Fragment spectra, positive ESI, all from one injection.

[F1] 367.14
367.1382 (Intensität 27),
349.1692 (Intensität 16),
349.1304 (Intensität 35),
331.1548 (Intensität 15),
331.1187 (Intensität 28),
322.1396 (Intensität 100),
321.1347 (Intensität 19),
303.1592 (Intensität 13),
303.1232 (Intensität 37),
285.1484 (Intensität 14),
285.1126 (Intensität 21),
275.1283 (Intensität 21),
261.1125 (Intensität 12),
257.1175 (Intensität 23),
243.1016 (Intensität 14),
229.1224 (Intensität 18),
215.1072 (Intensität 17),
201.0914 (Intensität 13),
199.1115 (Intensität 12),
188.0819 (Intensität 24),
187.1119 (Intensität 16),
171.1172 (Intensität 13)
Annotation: Small ions: 171.1172 C13H15+. No formula scored well. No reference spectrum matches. RT = 4.3 min

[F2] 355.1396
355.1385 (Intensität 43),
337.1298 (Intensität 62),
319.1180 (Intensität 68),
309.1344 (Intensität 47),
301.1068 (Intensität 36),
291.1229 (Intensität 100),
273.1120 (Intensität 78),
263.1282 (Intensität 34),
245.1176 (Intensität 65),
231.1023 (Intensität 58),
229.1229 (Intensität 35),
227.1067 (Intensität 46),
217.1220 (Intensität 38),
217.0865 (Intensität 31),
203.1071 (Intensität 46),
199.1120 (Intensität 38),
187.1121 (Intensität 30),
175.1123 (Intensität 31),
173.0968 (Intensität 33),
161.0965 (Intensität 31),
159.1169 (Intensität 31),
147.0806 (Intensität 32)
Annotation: Small ions: 159.1169 C12H15+. No formula scored well. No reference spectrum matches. RT = 4.3 min

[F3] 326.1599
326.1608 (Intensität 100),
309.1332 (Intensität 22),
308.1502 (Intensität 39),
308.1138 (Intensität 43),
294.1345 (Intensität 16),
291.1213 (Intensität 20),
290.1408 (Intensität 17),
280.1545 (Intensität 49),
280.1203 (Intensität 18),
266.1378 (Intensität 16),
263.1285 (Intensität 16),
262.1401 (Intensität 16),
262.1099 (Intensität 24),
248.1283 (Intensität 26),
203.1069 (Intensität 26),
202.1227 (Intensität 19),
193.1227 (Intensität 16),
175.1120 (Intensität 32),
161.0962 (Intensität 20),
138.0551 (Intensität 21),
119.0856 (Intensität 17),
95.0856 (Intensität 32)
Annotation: Small ions: 138.0551 C7H8NO2+, 119.0856 C9H11+, 95.0856 C7H11+. No formula scored well. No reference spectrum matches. RT = 4.4 min

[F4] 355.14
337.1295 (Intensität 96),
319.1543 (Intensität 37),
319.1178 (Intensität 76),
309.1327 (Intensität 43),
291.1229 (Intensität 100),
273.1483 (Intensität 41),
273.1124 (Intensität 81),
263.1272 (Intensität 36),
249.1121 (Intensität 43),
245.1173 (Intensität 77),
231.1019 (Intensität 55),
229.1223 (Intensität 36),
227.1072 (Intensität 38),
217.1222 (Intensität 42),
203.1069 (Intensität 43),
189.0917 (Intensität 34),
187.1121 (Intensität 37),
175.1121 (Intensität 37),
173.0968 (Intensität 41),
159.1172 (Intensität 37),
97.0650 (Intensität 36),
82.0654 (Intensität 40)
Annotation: Small ions: 159.1172 C12H15+, 97.0650 C6H9O+, 82.0654 C5H8N+. No formula scored well. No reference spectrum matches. RT = 4.5 min

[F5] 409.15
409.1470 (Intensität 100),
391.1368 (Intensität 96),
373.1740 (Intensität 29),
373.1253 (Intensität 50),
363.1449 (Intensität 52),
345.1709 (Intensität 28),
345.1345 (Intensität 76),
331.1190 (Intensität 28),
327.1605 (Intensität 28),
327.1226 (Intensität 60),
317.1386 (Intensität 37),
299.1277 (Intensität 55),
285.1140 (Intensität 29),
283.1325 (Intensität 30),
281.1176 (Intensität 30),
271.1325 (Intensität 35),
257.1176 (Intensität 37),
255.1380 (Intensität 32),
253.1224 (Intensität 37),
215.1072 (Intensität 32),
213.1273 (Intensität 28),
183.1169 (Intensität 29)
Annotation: No formula scored well. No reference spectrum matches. RT = 4.5 min

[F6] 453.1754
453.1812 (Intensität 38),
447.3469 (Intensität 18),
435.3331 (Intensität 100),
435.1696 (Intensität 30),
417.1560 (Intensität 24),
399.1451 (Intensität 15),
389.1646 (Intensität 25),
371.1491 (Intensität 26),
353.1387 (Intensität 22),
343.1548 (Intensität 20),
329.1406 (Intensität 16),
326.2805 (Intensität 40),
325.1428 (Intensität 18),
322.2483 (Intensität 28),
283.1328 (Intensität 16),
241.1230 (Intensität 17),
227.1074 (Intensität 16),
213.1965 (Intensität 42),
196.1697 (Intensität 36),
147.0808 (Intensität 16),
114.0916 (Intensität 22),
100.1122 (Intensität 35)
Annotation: Small ions: 114.0916 C6H12NO+, 100.1122 C6H14N+. No formula scored well. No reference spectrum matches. RT = 4.5 min

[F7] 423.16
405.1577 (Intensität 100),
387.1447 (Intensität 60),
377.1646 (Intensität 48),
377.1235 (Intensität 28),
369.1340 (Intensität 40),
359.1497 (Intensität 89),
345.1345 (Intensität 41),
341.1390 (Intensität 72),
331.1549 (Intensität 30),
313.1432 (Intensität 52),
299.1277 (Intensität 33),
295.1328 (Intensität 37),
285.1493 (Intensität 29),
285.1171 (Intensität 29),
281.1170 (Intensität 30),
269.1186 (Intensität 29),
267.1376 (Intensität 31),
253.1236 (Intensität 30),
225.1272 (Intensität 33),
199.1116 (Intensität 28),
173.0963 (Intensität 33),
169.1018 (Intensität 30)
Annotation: Reads as calcium adduct ion (CaC16H33NO7S+). This scan alone may not settle the call. (p = 0.80). RT = 4.5 min

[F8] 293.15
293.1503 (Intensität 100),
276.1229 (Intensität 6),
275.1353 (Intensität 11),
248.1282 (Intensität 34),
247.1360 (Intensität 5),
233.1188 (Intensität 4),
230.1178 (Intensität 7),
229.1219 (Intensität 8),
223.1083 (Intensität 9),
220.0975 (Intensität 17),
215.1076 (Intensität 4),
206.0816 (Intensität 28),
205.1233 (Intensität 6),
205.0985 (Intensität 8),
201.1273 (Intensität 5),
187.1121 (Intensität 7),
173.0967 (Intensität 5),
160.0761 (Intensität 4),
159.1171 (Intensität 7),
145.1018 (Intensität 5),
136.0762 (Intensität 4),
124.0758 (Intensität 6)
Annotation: Small ions: 159.1171 C12H15+, 136.0762 C8H10NO+, 124.0758 C7H10NO+. No formula scored well. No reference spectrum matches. RT = 4.6 min

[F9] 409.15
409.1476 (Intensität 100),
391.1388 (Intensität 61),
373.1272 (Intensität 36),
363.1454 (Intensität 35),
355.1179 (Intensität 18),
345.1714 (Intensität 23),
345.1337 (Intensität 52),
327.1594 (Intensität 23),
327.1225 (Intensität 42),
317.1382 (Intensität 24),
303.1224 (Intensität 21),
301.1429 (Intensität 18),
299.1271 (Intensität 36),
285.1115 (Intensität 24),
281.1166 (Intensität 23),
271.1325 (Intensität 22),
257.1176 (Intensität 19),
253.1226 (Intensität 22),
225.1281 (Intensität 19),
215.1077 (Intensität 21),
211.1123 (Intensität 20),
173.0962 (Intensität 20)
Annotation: No formula scored well. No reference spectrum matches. RT = 4.6 min

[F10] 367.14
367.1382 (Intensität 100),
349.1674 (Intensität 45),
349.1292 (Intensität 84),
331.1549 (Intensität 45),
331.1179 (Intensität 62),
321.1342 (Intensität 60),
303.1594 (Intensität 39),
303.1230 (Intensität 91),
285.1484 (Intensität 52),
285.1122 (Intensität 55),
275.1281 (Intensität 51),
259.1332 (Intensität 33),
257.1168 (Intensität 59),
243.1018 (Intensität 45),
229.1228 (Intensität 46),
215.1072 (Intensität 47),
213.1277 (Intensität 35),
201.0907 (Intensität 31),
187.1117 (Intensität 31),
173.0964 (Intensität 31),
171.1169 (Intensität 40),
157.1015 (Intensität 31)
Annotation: Small ions: 171.1169 C13H15+. No formula scored well. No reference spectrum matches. RT = 4.6 min

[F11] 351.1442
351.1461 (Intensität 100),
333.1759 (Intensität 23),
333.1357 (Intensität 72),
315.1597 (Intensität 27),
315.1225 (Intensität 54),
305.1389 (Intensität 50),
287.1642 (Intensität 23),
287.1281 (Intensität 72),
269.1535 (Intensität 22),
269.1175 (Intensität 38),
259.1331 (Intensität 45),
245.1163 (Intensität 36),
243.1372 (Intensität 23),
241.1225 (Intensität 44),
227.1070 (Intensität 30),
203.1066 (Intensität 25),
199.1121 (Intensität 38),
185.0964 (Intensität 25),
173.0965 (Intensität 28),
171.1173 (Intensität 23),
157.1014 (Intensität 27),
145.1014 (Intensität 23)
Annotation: Small ions: 171.1173 C13H15+. No formula scored well. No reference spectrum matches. RT = 4.6 min

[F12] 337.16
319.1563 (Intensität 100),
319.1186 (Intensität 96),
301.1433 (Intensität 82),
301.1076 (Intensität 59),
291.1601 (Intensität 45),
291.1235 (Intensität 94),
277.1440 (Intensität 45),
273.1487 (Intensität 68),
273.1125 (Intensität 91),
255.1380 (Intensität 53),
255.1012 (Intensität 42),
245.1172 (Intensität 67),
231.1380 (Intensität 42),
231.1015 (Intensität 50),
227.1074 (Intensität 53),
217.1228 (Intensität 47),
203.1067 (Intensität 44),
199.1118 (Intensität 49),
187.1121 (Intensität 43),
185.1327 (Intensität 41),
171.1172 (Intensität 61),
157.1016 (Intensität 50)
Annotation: Reads as calcium adduct ion (CaC13H31NO4S+). (p = 0.70). RT = 4.6 min

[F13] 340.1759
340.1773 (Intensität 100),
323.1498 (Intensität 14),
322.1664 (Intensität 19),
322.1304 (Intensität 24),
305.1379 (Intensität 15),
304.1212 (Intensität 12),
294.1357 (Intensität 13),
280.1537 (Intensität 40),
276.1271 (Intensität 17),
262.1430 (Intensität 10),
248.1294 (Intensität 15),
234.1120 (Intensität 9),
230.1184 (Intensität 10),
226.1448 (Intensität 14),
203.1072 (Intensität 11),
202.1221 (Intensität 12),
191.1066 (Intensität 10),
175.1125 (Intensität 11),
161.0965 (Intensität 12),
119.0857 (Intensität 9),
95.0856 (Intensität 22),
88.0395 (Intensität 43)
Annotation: Small ions: 119.0857 C9H11+, 95.0856 C7H11+, 88.0395 C3H6NO2+. No formula scored well. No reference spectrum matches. RT = 4.7 min

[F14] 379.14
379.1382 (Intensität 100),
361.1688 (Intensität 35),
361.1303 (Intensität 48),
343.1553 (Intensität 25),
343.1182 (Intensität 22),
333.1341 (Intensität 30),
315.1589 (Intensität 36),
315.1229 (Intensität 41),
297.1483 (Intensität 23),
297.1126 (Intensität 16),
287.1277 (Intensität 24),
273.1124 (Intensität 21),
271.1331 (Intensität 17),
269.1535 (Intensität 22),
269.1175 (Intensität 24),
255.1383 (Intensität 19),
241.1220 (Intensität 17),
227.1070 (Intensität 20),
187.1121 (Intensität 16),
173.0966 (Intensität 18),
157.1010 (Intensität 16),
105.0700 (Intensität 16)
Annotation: Small ions: 105.0700 C8H9+. No formula scored well. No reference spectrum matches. RT = 4.7 min

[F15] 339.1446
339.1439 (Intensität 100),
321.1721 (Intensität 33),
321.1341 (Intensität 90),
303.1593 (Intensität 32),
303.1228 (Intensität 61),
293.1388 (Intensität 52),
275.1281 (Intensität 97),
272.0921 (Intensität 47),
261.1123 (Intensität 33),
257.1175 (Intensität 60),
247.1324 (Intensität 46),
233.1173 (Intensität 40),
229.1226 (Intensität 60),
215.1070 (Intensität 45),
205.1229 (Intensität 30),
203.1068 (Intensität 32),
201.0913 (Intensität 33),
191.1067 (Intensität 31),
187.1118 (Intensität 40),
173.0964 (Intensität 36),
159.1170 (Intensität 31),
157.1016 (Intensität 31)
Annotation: Small ions: 159.1170 C12H15+. No formula scored well. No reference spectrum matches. RT = 4.7 min

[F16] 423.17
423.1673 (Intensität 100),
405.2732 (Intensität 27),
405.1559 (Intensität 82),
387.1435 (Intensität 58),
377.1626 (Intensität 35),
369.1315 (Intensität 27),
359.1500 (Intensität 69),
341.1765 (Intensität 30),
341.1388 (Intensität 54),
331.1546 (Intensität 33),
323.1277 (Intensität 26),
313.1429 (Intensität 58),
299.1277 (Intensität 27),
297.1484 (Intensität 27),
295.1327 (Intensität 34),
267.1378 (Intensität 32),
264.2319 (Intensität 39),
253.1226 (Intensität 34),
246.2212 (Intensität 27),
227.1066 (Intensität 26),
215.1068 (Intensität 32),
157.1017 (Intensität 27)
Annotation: Reads as metal adduct ion. (p = 0.59). RT = 4.7 min

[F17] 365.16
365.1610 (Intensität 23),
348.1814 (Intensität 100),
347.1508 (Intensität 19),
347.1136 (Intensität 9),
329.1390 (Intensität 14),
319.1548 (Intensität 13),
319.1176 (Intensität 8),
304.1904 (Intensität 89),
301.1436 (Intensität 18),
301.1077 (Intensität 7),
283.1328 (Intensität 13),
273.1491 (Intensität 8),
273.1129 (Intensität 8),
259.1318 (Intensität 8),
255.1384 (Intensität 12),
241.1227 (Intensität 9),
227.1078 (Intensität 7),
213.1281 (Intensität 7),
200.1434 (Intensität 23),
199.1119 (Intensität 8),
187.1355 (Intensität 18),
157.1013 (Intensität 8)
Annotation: No formula scored well. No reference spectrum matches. RT = 4.8 min

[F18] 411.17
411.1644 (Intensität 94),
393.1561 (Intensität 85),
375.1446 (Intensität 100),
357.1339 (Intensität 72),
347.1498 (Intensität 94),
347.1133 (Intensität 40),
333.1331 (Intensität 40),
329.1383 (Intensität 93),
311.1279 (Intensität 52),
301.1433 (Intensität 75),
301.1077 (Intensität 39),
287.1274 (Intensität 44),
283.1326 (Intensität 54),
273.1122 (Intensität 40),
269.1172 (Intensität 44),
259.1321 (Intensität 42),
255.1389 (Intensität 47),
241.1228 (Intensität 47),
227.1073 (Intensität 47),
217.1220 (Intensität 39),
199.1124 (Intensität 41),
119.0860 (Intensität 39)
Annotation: Reads as calcium adduct ion (CaC16H34NO6Cl+). This scan alone may not settle the call. (p = 0.72). RT = 4.8 min

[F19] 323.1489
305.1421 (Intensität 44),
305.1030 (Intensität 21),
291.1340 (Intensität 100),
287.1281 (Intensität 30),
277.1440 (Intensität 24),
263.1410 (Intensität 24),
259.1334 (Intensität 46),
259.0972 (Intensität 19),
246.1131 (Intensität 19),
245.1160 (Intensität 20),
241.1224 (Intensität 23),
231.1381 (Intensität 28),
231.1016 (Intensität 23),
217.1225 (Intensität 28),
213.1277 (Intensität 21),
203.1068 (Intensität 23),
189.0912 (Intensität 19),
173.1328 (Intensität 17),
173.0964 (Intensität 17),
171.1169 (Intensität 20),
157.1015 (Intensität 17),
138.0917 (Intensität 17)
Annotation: Small ions: 173.1328 C13H17+, 171.1169 C13H15+, 138.0917 C8H12NO+. No formula scored well. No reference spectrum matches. RT = 4.8 min

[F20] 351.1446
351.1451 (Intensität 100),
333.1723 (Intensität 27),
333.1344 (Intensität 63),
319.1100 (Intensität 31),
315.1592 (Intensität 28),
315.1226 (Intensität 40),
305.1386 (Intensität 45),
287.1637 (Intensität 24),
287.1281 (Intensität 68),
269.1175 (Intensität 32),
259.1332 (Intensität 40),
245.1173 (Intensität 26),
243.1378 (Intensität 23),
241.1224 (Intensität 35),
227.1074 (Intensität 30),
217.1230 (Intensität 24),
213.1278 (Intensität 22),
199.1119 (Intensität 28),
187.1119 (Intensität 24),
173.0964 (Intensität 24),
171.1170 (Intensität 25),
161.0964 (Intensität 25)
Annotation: Small ions: 171.1170 C13H15+. No formula scored well. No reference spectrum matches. RT = 4.8 min

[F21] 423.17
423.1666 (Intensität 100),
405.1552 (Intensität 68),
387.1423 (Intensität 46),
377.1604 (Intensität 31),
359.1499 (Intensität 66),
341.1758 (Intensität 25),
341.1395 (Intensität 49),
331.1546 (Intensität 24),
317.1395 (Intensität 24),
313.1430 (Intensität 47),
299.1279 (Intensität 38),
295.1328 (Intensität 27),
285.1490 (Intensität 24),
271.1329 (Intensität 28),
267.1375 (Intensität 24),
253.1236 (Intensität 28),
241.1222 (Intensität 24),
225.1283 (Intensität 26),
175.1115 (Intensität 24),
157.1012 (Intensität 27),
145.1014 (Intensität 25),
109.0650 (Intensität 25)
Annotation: Reads as calcium adduct ion (CaC17H34NO6Cl+). (p = 0.61). RT = 4.8 min

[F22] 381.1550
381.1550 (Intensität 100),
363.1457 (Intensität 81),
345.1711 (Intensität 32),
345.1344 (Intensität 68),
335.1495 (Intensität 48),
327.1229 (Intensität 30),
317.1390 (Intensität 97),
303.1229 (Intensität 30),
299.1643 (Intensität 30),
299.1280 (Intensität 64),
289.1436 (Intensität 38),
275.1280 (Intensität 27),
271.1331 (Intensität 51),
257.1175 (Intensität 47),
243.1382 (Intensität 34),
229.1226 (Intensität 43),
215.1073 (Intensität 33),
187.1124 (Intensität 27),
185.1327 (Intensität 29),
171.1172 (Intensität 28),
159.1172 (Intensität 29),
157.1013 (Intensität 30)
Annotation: Small ions: 171.1172 C13H15+, 159.1172 C12H15+. No formula scored well. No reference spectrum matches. RT = 4.9 min

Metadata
Source given for the study: environmental samples
Acquired on: Q Exactive
Extract: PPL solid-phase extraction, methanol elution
Latitude and longitude as deposited: 34.85 N, 121.47 W
Material: seawater dissolved organic matter
Method: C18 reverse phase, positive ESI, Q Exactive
Title: Marine Environmental Metabolomics CCE 2017
Keywords: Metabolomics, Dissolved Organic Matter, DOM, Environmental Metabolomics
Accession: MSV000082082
